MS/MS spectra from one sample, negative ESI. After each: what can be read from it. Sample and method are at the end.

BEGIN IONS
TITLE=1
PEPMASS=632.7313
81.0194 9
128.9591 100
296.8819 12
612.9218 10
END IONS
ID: Likely inorganic or metal-containing ion. Eluted at 351 s. Collision energy 37.

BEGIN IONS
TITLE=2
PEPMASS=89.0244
71.0138 5 C3H3O2-
72.5739 3
89.0244 100 C3H5O3- (precursor)
END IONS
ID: Ion formula probably C3H5O3-. May be an in-source fragment. Eluted at 354 s. Collision energy 37.

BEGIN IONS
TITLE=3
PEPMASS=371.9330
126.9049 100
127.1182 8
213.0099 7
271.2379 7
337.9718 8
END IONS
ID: Likely inorganic or metal-containing ion. Eluted at 354 s. Collision energy 37.

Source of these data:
Source: Mus musculus
Instrument: Thermo Q Exactive Plus Orbitrap
Study design: Primary hepatocytes from GLS2 knockout and wild-type mice were compared after a glutamine-free period and 60 min of glutamine resupply. The aim was to find metabolite features altered by GLS2 loss and to test a retention time prediction model for identifying them.
Run details: treatment: 5 mM glutamine resupply after glutamine-free medium; genotype: wild type; material: primary hepatocytes; time: 60 min after glutamine; chromatography: Other; HILICpak VT50 2D column (150 mm x 2.0 mm, 5 µm particle size, Shodex, Japan)
Project: GLS2KO vs WT mouse hepatocytes
